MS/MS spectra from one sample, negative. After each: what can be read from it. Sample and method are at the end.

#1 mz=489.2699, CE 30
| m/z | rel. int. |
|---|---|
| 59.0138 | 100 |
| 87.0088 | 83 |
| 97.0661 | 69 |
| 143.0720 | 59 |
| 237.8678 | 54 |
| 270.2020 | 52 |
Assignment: Ion formula probably C24H41O10-. A better scan would help confirm this. Confidence 0.90. The spectrum may be mixed. Retention time: 9.0 min.
Peaks:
m/z 143.0720 C7H11O3-
m/z 97.0661 C6H9O-
m/z 87.0088 C3H3O3-
m/z 59.0138 C2H3O2-

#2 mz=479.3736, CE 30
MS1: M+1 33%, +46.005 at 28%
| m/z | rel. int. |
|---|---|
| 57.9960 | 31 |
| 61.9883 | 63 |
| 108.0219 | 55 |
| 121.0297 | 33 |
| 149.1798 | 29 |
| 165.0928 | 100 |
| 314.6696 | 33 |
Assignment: The ion is C29H51O5-. A better scan would help confirm this. Confidence 0.97. Retention time: 9.0 min.
Peaks:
m/z 165.0928 C10H13O2-
m/z 121.0297 C7H5O2-
m/z 108.0219 C6H4O2-•

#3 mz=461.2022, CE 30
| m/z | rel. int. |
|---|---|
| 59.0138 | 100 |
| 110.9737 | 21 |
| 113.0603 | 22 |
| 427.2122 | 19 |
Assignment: The ion is C21H33O11-. A better scan would help confirm this. Confidence 0.97. The spectrum may be mixed. Retention time: 9.0 min.
Peaks:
m/z 113.0603 C6H9O2-
m/z 59.0138 C2H3O2-

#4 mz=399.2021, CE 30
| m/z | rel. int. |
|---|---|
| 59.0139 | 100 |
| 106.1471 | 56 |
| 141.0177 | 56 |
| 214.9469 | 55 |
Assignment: Ion formula probably C20H31O8-. Some main peaks are unassigned, so the spectrum may be mixed. The spectrum may be mixed. Retention time: 9.0 min.

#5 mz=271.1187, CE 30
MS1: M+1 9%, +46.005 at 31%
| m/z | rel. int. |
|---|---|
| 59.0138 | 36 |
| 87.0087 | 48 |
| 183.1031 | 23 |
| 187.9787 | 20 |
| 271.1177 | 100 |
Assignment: Ion formula probably C13H19O6-. Confidence 0.75. Retention time: 9.0 min.
Peaks:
m/z 271.1177 C13H19O6- precursor
m/z 183.1031 C10H15O3-
m/z 87.0087 C3H3O3-
m/z 59.0138 C2H3O2-

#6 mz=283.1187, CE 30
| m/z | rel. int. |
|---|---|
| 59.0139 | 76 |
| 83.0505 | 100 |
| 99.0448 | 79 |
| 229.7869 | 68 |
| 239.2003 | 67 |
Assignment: Ion formula probably C14H19O6-. Confidence 0.87. The spectrum may be mixed. Retention time: 9.0 min.
Peaks:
m/z 99.0448 C5H7O2-
m/z 83.0505 C5H7O-
m/z 59.0139 C2H3O2-

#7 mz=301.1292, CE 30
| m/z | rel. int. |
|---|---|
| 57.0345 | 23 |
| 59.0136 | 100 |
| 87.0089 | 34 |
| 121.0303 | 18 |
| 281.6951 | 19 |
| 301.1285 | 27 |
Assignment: Ion formula probably C14H21O7-. Confidence 0.68. The spectrum may be mixed. Retention time: 9.0 min.
Peaks:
m/z 301.1285 C14H21O7- precursor
m/z 121.0303 C7H5O2-
m/z 87.0089 C3H3O3-
m/z 59.0136 C2H3O2-
m/z 57.0345 C3H5O-

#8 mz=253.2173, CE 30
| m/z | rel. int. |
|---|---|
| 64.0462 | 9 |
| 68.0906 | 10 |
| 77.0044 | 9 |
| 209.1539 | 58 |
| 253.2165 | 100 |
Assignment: Ion formula probably C16H29O2-. Possibly formed in the source. Confidence 0.89. The spectrum may be mixed. Retention time: 9.0 min.
Peaks:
m/z 253.2165 C16H29O2- precursor
m/z 209.1539 C13H21O2-

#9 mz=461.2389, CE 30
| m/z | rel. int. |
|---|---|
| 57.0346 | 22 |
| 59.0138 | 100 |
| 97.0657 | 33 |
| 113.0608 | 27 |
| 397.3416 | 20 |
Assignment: Ion formula probably C22H37O10-. Confidence 0.57. The spectrum may be mixed. Retention time: 9.0 min.
Peaks:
m/z 113.0608 C6H9O2-
m/z 97.0657 C6H9O-
m/z 59.0138 C2H3O2-
m/z 57.0346 C3H5O-

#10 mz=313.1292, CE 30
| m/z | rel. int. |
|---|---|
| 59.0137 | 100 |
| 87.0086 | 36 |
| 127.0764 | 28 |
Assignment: Ion formula probably C15H21O7-. Confidence 0.65. The spectrum may be mixed. Retention time: 9.1 min.
Peaks:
m/z 127.0764 C7H11O2-
m/z 87.0086 C3H3O3-
m/z 59.0137 C2H3O2-

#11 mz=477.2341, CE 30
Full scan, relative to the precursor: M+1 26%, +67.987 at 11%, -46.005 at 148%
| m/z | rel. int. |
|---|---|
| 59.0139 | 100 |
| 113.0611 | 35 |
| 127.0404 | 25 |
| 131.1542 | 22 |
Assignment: The ion is C22H37O11-. A better scan would help confirm this. Confidence 0.91. Retention time: 9.1 min.
Peaks:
m/z 127.0404 C6H7O3-
m/z 113.0611 C6H9O2-
m/z 59.0139 C2H3O2-

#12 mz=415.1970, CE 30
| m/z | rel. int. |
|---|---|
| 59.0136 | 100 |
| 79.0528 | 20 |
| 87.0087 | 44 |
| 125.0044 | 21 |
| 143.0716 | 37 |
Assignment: Ion formula probably C20H31O9-. Confidence 0.72. The spectrum may be mixed. Retention time: 9.1 min.
Peaks:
m/z 143.0716 C7H11O3-
m/z 87.0087 C3H3O3-
m/z 59.0136 C2H3O2-

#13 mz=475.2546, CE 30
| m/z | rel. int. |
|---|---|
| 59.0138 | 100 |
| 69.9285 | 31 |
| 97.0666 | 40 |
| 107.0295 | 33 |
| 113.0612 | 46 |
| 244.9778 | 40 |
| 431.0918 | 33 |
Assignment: Ion formula probably C23H39O10-. Confidence 0.59. The spectrum may be mixed. Retention time: 9.1 min.
Peaks:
m/z 113.0612 C6H9O2-
m/z 97.0666 C6H9O-
m/z 59.0138 C2H3O2-

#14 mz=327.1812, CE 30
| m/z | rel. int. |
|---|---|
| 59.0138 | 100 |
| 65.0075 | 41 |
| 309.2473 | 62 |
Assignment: Ion formula probably C17H27O6-. The spectrum may be mixed. Retention time: 9.1 min.

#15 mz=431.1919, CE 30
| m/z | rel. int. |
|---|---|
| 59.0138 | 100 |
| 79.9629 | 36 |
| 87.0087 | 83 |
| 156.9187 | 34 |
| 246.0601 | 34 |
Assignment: Ion formula probably C20H31O10-. Confidence 0.85. The spectrum may be mixed. Retention time: 9.1 min.
Peaks:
m/z 87.0087 C3H3O3-
m/z 59.0138 C2H3O2-

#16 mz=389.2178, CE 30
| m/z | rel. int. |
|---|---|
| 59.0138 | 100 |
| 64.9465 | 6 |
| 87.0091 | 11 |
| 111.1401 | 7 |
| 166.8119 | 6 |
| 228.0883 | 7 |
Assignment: Ion formula probably C19H33O8-. Confidence 0.61. The spectrum may be mixed. Retention time: 9.1 min.
Peaks:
m/z 87.0091 C3H3O3-
m/z 59.0138 C2H3O2-

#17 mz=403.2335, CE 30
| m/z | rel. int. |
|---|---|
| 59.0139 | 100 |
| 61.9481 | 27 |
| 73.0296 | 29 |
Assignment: Ion formula probably C20H35O8-. Confidence 0.85. The spectrum may be mixed. Retention time: 9.1 min.
Peaks:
m/z 73.0296 C3H5O2-
m/z 59.0139 C2H3O2-

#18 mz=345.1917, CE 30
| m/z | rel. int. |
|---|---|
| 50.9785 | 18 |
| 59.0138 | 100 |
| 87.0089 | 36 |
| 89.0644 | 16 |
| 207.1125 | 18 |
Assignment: Ion formula probably C17H29O7-. Confidence 0.56. The spectrum may be mixed. Retention time: 9.1 min.
Peaks:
m/z 87.0089 C3H3O3-
m/z 59.0138 C2H3O2-

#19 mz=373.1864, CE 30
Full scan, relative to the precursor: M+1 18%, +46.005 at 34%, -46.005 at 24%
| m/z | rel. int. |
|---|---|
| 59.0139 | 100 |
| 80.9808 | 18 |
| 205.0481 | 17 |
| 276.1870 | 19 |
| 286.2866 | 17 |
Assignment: Ion formula probably C18H29O8-. Confidence 0.89. Retention time: 9.1 min.
Peaks:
m/z 59.0139 C2H3O2-

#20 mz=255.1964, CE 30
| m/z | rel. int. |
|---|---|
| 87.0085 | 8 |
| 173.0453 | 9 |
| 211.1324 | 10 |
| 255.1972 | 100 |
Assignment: The ion is C15H27O3-. A better scan would help confirm this. The spectrum may be mixed. Retention time: 9.1 min.

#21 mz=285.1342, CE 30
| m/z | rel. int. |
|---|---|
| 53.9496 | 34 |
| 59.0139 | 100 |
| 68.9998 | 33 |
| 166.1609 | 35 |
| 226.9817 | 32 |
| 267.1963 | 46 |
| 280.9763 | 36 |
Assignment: Ion formula probably C14H21O6-. The spectrum may be mixed. Retention time: 9.1 min.

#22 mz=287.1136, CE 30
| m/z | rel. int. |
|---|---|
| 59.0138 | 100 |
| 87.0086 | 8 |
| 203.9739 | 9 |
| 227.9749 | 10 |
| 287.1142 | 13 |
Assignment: Ion formula probably C13H19O7-. Confidence 0.56. The spectrum may be mixed. Retention time: 9.1 min.
Peaks:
m/z 287.1142 C13H19O7- precursor
m/z 87.0086 C3H3O3-
m/z 59.0138 C2H3O2-

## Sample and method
Source: Caenorhabditis elegans
Acquired on: Thermo Orbitrap ID-X Tribrid
Study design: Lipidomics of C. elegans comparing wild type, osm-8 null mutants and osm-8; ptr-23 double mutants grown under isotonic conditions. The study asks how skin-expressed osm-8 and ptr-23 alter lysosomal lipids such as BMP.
Run details: medium: NGM plates with OP50, 51 mM NaCl; time: day 1 adult; method: negative mode lipidomics, C18; genotype: osm-8(dr170) mutant; material: whole worms (day 1 adults)
Study: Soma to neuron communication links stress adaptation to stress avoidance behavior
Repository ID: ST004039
